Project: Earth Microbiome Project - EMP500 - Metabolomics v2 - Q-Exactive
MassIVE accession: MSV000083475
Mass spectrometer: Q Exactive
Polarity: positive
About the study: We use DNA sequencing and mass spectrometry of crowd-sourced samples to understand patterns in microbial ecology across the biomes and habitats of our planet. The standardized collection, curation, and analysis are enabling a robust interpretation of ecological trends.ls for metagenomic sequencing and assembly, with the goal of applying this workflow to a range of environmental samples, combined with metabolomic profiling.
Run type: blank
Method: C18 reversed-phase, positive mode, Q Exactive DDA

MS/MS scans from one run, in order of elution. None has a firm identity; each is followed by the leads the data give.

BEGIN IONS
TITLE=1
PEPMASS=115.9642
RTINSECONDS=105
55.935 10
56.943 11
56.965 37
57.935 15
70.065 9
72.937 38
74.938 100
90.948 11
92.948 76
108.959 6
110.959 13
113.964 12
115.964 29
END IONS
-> Likely inorganic or metal-containing ion. Estimated probability 0.80.

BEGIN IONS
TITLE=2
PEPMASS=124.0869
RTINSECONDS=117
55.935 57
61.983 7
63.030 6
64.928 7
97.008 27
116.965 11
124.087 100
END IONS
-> Ion formula probably C6H10N3+. A better scan would help confirm this.

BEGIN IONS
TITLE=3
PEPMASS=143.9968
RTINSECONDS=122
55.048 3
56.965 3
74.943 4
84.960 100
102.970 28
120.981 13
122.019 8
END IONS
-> Likely inorganic or metal-containing ion. Estimated probability 0.80.

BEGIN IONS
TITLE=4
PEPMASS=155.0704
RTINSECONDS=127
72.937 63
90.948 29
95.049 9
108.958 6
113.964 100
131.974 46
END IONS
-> Composition C8H11O3+; not identified further. Much of the strong signal is not assigned to this ion.

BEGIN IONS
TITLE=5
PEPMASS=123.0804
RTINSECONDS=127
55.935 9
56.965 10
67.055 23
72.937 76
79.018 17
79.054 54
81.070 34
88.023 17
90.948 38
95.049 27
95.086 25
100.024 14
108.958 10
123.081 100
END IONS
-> Ion C8H11O+, likely [M+H]+ of C8H10O; structure open. Estimated probability 0.96.
Annotated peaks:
67.055 C5H7+ (loss of C3H4O)
79.018 C5H3O+ (loss of C3H8)
79.054 C6H7+ (loss of C2H4O)
81.070 C6H9+ (loss of C2H2O)
95.049 C6H7O+ (loss of C2H4)
95.086 C7H11+ (loss of CO)
123.081 C8H11O+ precursor

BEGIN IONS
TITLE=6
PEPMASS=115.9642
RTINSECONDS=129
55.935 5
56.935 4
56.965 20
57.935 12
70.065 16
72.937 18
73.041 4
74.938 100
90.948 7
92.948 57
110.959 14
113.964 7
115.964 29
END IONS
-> Likely inorganic or metal-containing ion. Estimated probability 0.80.

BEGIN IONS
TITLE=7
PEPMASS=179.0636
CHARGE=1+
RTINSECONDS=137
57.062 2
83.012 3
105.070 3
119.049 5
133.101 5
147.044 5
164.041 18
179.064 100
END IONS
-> By mass alone: 105.070 C8H9+. No confident formula. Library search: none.

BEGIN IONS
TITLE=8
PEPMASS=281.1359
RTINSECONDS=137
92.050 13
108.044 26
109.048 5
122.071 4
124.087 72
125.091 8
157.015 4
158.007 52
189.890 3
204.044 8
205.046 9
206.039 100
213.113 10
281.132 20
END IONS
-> By mass alone: 124.087 C6H10N3+, 108.044 C6H6NO+, 92.050 C6H6N+. No confident formula. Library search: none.

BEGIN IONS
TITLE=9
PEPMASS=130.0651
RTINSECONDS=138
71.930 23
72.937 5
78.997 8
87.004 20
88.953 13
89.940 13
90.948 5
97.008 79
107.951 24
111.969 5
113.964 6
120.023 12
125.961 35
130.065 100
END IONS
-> Ion formula probably C9H8N+. Much of the strong signal is not assigned to this ion.

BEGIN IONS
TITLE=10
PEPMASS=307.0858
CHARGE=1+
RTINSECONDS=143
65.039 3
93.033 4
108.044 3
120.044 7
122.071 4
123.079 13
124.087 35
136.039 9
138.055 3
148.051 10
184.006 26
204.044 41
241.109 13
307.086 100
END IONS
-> [M+H]+ of C13H14N4O3S, probably Cc1cc(C)nc(NS(=O)(=O)c2ccc(NC=O)cc2)n1. Estimated probability 0.73.
Structure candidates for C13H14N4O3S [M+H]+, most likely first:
Cc1cc(C)nc(NS(=O)(=O)c2ccc(NC=O)cc2)n1 (73%)
something else (27%)
Annotated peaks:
65.039 C5H5+
93.033 C6H5O+
108.044 C6H6NO+
120.044 C7H6NO+
122.071 C6H8N3+
123.079 C6H9N3+•
124.087 C6H10N3+
136.039 C7H6NO2+
138.055 C7H8NO2+
148.051 C7H6N3O+
184.006 C7H6NO3S+
204.044 C6H10N3O3S+
241.109 C13H13N4O+ (loss of H2O2S)
307.086 C13H15N4O3S+ precursor

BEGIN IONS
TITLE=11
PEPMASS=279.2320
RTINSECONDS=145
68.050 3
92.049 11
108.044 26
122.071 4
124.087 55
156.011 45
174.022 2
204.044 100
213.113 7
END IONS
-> Composition C18H31O2+; not identified further. A better scan would help confirm this. Much of the strong signal is not assigned to this ion.

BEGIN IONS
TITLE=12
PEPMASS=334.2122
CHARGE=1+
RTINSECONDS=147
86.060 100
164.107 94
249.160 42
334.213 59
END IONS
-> Ion C18H28N3O3+, likely [M+H]+ of C18H27N3O3; structure open. Estimated probability 0.82.
Annotated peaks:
86.060 C4H8NO+
164.107 C10H14NO+
249.160 C14H21N2O2+ (loss of C4H7NO)
334.213 C18H28N3O3+ precursor

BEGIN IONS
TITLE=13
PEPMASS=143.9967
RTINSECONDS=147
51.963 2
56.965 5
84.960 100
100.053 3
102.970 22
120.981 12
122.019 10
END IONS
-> Likely inorganic or metal-containing ion. Estimated probability 0.80.

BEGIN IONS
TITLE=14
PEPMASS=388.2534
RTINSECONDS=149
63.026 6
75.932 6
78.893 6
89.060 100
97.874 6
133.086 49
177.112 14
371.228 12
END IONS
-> [M+NH4]+ of C16H34O9, probably Octaethylene glycol, OCCOCCOCCOCCOCCOCCOCCOCCO. Likely class: Organooxygen compounds. Estimated probability 0.89.
Structure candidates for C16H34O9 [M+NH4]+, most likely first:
Octaethylene glycol, OCCOCCOCCOCCOCCOCCOCCOCCO (89%)
something else (11%)
Annotated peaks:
89.060 C4H9O2+
133.086 C6H13O3+
177.112 C8H17O4+
371.228 C16H35O9+ (loss of NH3)

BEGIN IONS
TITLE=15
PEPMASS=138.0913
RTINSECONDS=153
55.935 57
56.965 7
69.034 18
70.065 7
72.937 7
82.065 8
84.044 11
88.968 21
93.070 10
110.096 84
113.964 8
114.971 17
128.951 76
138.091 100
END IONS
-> Composition C8H12NO+; not identified further.

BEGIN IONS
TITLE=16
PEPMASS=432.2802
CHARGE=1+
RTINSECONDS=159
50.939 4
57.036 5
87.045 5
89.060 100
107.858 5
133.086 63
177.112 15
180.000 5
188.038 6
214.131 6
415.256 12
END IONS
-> [M+NH4]+ of C18H38O10, probably Nonaethylene glycol, OCCOCCOCCOCCOCCOCCOCCOCCOCCO. Likely class: Organooxygen compounds. Estimated probability 0.87.
Structure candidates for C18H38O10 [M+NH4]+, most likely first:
Nonaethylene glycol, OCCOCCOCCOCCOCCOCCOCCOCCOCCO (87%)
something else (13%)
Annotated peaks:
87.045 C4H7O2+
89.060 C4H9O2+
133.086 C6H13O3+
177.112 C8H17O4+

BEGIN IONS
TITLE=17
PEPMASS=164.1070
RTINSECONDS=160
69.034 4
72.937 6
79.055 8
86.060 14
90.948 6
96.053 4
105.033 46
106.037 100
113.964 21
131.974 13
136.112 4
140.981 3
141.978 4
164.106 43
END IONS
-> Ion C10H14NO+, likely [M+H]+ of C10H13NO; structure open.

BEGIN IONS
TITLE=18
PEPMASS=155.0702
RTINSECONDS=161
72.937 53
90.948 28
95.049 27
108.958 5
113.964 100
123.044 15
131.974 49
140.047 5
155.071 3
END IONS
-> Composition C8H11O3+; not identified further. Possibly formed in the source. Much of the strong signal is not assigned to this ion.

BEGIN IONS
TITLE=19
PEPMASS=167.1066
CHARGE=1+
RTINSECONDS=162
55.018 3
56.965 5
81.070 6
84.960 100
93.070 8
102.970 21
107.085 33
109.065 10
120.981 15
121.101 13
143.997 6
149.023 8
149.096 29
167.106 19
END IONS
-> Composition C10H15O2+; not identified further. Much of the strong signal is not assigned to this ion.

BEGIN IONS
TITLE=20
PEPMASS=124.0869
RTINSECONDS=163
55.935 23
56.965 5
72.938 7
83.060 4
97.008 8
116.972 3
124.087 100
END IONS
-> Ion formula probably C6H10N3+. A better scan would help confirm this.

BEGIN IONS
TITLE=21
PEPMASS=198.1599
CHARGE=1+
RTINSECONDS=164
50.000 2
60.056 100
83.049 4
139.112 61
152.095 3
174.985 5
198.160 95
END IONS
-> Ion C10H20N3O+, likely [M+H]+ of C10H19N3O; structure open. Estimated probability 0.75.
Annotated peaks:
139.112 C9H15O+ (loss of CH5N3)
198.160 C10H20N3O+ precursor

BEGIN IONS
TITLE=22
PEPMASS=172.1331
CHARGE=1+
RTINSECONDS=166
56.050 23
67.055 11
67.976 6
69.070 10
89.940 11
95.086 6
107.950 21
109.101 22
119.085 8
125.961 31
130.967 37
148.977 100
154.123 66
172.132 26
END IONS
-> Ion C9H18NO2+, likely [M+H]+ of C9H17NO2; structure open. Much of the strong signal is not assigned to this ion.

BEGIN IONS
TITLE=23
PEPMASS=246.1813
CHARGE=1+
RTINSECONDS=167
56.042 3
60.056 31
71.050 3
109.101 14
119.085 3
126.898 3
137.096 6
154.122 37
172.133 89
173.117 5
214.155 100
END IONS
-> Ion C11H24N3O3+, likely [M+H]+ of C11H23N3O3; structure open. Estimated probability 0.86.
Annotated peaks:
109.101 C8H13+
137.096 C9H13O+
154.122 C9H16NO+ (loss of C2H8N2O2)
172.133 C9H18NO2+ (loss of C2H6N2O)
173.117 C9H17O3+ (loss of C2H7N3)
214.155 C10H20N3O2+ (loss of CH4O)

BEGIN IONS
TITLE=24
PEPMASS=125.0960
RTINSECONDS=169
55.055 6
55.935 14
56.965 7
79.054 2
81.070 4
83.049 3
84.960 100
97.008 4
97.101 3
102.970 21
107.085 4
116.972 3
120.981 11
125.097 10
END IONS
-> Ion C8H13O+, likely [M+H]+ of C8H12O; structure open. Much of the strong signal is not assigned to this ion.

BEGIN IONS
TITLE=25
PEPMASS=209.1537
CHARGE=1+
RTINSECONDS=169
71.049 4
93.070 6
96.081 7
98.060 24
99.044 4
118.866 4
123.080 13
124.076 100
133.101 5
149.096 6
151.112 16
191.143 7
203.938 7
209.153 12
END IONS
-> Composition C13H21O2+; not identified further. Much of the strong signal is not assigned to this ion.

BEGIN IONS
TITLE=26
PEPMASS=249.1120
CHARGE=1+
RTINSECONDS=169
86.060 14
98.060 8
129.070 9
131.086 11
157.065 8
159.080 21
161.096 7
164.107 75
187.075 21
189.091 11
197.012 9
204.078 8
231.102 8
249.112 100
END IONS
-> Composition C14H17O4+; not identified further. A better scan would help confirm this.

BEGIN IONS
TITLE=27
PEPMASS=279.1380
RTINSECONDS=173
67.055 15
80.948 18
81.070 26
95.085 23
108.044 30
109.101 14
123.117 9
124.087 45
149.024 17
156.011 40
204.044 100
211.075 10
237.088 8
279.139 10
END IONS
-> Composition C19H19O2+; not identified further. A better scan would help confirm this.

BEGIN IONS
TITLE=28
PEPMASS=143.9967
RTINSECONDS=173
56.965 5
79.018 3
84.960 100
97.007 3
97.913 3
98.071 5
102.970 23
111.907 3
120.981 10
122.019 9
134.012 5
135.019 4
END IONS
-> Likely inorganic or metal-containing ion. Estimated probability 0.80.

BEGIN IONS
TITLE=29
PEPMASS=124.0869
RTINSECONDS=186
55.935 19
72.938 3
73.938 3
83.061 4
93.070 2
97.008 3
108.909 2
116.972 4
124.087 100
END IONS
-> Composition C6H10N3+; not identified further. A better scan would help confirm this.
